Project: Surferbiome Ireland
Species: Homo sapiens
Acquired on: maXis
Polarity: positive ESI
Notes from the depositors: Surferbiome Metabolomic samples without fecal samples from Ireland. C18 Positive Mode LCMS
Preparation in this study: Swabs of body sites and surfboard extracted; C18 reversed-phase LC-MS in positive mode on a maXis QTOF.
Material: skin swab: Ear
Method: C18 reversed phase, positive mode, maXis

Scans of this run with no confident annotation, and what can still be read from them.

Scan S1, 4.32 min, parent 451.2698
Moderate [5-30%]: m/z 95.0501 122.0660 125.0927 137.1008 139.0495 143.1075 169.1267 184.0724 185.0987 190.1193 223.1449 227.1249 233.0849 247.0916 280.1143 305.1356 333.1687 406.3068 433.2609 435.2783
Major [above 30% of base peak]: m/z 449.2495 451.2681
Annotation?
By mass alone: 143.1075 C8H15O2+, 139.0495 C6H7N2O2+, 95.0501 C6H7O+.

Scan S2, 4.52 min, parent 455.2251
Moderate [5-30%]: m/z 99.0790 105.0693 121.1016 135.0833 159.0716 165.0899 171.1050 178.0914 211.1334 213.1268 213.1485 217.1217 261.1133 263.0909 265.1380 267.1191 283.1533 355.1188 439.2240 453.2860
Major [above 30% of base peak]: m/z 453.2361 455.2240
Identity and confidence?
Ion formula probably C21H36NaO9+. This ion alone may not settle the call.

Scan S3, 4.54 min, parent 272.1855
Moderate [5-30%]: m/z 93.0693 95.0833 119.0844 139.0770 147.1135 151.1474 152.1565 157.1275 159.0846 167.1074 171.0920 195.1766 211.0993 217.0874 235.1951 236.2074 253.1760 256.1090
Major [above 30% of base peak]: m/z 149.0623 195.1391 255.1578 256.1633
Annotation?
Ion formula probably C14H26NO4+. Some main peaks are unassigned, so the spectrum may be mixed.

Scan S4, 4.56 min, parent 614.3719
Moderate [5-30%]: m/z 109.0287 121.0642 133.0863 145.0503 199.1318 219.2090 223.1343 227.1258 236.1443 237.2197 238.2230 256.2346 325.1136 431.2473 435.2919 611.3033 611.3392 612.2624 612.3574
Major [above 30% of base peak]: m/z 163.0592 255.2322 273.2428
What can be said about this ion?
By mass alone: 133.0863 C6H13O3+, 109.0287 C6H5O2+.

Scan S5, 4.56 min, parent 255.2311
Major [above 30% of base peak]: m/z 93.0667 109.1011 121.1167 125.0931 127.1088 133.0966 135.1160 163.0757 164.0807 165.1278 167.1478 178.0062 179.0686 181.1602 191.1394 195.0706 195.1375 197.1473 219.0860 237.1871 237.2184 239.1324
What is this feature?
Ion formula C16H31O2+; adduct and structure open. A better scan would help confirm this. Some main peaks are unassigned, so the spectrum may be mixed.

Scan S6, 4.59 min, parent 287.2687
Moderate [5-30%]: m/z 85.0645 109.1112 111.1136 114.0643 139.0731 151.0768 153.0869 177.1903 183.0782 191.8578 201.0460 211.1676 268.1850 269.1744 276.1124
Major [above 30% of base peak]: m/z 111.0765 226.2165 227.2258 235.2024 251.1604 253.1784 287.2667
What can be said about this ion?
Unknown.

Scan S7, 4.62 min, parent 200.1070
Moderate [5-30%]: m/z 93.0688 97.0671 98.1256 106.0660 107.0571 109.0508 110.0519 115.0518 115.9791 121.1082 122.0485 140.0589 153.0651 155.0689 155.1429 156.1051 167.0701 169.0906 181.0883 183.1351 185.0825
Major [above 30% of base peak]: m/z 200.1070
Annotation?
Likely formula C13H13NO ([M+H]+, ion C13H14NO+).

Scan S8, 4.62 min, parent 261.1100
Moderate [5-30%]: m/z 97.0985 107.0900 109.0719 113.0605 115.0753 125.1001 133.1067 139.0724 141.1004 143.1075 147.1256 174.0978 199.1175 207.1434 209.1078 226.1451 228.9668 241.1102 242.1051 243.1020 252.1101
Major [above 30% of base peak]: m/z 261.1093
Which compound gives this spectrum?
Ion formula probably C13H18NaO4+. This ion alone may not settle the call. Some main peaks are unassigned, so the spectrum may be mixed.

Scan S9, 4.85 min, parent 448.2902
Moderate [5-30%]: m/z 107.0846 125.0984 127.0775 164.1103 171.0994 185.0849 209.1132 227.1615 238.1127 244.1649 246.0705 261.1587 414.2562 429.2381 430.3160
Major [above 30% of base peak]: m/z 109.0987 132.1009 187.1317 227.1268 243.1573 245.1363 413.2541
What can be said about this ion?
Ion formula probably C22H42NO8+. This spectrum alone may not be enough to confirm it.

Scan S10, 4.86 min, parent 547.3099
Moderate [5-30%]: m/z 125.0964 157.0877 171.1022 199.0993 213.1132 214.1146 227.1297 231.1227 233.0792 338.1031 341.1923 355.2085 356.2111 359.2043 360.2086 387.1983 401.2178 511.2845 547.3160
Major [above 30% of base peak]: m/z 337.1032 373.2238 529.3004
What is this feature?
Losses from the precursor: H2O to 529.3004. By mass alone: 171.1022 C9H15O3+, 125.0964 C8H13O+.

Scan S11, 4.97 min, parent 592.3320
Moderate [5-30%]: m/z 125.0963 [C8H13O+] 157.0856 [C8H13O3+] 158.0930 171.1014 [C9H15O3+] 189.1120 [C9H17O4+] 199.0969 [C10H15O4+] 213.1122 [C11H17O4+] 245.1389 [C12H21O5+] 277.1425 [C16H21O4+] 337.1035 369.1996 383.2072 [C20H31O7+] 388.2016 401.2141 431.2581 539.2822 [C28H43O10+] 558.3021 [C28H46O11+•] 575.3091 [C28H47O12+] 592.3396 [C28H50NO12+ precursor]
Major [above 30% of base peak]: m/z 227.1281 [C12H19O4+] 387.2020 [C19H31O8+] 557.2917
Annotation?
Ion formula probably C28H50NO12+.

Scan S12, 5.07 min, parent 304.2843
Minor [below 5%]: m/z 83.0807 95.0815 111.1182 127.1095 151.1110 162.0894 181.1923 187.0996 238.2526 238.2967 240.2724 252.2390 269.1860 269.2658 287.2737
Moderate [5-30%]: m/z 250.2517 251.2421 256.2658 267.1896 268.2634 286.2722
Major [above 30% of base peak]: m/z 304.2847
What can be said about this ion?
Ion formula probably C17H38NO3+.

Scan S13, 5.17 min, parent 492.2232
Moderate [5-30%]: m/z 105.0317 149.0256 150.0616 163.0737 194.0895 196.1329 [C11H18NO2+] 207.0697 233.0766 265.1096 [C17H15NO2+•] 343.1063 417.2610 458.2822 475.2008 475.2657 477.2799 489.2793 489.3510 490.2903
Major [above 30% of base peak]: m/z 117.0912 [C6H13O2+] 149.0605 [C9H9O2+] 193.0852 [C11H13O3+] 341.1010
Annotation?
Likely formula C25H30O9 ([M+NH4]+, ion C25H34NO9+). A better scan would help confirm this.

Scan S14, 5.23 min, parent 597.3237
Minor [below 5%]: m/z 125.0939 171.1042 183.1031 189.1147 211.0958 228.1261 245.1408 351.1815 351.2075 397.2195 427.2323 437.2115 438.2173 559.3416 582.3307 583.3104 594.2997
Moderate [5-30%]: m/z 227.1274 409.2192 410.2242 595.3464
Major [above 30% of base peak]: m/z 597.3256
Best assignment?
Ion formula probably C29H50NaO11+. This ion alone may not settle the call.

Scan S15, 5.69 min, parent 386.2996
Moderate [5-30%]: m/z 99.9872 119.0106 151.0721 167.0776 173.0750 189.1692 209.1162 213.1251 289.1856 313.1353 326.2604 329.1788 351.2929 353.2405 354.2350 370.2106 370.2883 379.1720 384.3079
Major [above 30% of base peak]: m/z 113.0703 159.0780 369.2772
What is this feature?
By mass alone: 113.0703 C5H9N2O+.

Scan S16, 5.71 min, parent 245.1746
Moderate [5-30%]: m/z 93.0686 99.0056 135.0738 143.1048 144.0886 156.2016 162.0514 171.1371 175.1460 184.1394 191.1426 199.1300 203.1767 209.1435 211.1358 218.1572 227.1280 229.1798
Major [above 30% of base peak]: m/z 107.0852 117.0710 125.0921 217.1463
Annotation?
Ion formula probably C13H25O4+. Some main peaks are unassigned, so the spectrum may be mixed.

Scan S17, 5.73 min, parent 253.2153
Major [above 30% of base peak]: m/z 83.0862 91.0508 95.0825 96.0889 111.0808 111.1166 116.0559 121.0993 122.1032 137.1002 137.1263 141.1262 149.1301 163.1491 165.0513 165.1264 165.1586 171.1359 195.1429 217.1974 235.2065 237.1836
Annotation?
Ion formula probably C16H29O2+. A better scan would help confirm this. Some main peaks are unassigned, so the spectrum may be mixed.

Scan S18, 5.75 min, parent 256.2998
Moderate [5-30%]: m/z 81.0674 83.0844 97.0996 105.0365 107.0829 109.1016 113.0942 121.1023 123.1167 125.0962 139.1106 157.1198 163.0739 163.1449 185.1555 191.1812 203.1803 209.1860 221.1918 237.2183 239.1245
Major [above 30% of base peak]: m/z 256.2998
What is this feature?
Unknown.

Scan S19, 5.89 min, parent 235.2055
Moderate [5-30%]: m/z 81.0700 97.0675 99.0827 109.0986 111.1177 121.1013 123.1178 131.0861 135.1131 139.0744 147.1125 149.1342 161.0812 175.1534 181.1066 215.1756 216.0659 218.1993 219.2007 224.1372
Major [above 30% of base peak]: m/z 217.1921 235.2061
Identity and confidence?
Ion formula C16H27O+; adduct and structure open. Some main peaks are unassigned, so the spectrum may be mixed.

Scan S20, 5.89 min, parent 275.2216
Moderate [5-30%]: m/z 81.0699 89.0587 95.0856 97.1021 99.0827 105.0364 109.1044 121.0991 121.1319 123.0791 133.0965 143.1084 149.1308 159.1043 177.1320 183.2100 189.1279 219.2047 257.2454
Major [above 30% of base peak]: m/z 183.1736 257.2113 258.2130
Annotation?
Tentatively the lipid MG 12:0 (C15H30O4, [M+H]+). Some main peaks are unassigned, so the spectrum may be mixed.

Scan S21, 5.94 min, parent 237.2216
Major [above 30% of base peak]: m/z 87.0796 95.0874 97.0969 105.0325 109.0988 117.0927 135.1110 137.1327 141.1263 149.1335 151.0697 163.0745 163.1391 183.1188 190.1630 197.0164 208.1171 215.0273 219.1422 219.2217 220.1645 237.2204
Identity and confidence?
Likely formula C16H28O ([M+H]+, ion C16H29O+). Some main peaks are unassigned, so the spectrum may be mixed.

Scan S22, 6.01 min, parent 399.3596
Moderate [5-30%]: m/z 297.2985 399.3589 [C23H47N2O3+ precursor]
Major [above 30% of base peak]: m/z 296.2961 [C19H38NO+]
What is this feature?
Likely pendecamaine, CCCCCCCCCCCCCCCC(=O)NCCC[N+](C)(C)CC(=O)[O-] or a close isomer (C23H46N2O3, [M+H]+). Class: Carboxylic acids and derivatives.
Chance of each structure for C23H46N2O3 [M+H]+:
pendecamaine, CCCCCCCCCCCCCCCC(=O)NCCC[N+](C)(C)CC(=O)[O-], p=0.80
other, p=0.20
